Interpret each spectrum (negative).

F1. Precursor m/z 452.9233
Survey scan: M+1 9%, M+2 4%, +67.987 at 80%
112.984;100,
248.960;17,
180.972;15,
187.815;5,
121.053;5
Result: Reads as inorganic or metal-containing ion. Retention 14.9 min. Collision energy 25.

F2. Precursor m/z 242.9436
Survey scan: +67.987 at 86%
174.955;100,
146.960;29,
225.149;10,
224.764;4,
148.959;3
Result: Reads as inorganic or metal-containing ion. This scan alone may not settle the call. Retention 14.9 min. Collision energy 25.

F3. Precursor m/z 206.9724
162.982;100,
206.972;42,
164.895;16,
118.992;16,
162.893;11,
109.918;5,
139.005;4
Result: Reads as inorganic or metal-containing ion. Retention 15.0 min. Collision energy 25.

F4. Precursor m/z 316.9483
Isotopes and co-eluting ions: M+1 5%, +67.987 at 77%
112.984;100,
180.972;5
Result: Reads as inorganic or metal-containing ion. Retention 15.0 min. Collision energy 25.

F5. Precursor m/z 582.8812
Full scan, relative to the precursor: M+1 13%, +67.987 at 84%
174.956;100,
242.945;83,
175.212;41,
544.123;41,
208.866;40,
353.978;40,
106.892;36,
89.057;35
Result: Reads as inorganic or metal-containing ion. Retention 15.0 min. Collision energy 25.

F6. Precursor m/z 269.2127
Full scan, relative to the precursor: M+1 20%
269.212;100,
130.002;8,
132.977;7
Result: Ion formula C16H29O3-; adduct and structure open. This scan alone may not settle the call. Retention 15.0 min. Collision energy 25.

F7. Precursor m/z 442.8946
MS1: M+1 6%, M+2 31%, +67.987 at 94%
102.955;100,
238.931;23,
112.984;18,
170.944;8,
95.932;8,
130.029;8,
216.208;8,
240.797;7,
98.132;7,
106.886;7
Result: Reads as inorganic or metal-containing ion. Retention 15.0 min. Collision energy 25.

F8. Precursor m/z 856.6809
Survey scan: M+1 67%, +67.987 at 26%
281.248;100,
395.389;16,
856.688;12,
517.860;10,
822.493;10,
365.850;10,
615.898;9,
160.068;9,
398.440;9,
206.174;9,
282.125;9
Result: A weak lead: PE 44:1, C49H96NO8P, [M-H]-. Retention 15.0 min. Collision energy 25.
Fragment ions: 281.248 C18H33O2-; 395.389 C26H51O2-; 856.688 C49H95NO8P- (precursor)

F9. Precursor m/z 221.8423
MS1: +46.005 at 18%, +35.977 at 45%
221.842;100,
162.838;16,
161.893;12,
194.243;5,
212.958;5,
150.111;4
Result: Reads as inorganic or metal-containing ion. Retention 15.0 min. Collision energy 25.

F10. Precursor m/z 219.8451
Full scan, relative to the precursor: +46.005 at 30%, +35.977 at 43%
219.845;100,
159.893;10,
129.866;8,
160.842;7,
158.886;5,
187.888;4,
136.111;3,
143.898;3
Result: Reads as inorganic or metal-containing ion. Retention 15.0 min. Collision energy 25.

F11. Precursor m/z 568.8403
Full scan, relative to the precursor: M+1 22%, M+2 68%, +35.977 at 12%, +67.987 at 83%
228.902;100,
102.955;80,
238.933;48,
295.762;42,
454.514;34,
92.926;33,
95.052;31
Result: Reads as inorganic or metal-containing ion. Retention 15.0 min. Collision energy 25.

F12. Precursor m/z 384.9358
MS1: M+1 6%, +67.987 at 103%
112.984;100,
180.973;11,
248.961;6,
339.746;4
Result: Reads as salt cluster ion (C6O6F9Na2-). Retention 15.0 min. Collision energy 25.

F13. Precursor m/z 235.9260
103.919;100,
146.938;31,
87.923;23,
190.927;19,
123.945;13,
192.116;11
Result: Reads as inorganic or metal-containing ion. Retention 15.0 min. Collision energy 25.

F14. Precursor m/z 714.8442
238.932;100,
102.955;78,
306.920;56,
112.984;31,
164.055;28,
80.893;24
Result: Reads as salt cluster ion (C10H10O20ClNa10-). This scan alone may not settle the call. The spectrum may be mixed. Retention 15.0 min. Collision energy 25.

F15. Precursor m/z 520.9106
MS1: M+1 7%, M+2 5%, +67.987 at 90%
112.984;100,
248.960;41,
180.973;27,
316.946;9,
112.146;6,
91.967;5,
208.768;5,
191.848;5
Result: Reads as inorganic or metal-containing ion. Retention 14.9 min. Collision energy 25.

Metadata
Source: Homo sapiens
Acquired on: Thermo Q Exactive Orbitrap
Study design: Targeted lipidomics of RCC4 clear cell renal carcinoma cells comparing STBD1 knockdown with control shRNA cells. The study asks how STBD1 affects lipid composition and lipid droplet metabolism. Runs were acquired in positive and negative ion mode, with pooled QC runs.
Strain: RCC4
Material: renal cancer cells
Medium: DMEM with 10% fetal bovine serum
Extract: methanol-chloroform lipid extraction
Method: negative ion mode
Genotype: STBD1 knockdown (shSTBD1)
Title: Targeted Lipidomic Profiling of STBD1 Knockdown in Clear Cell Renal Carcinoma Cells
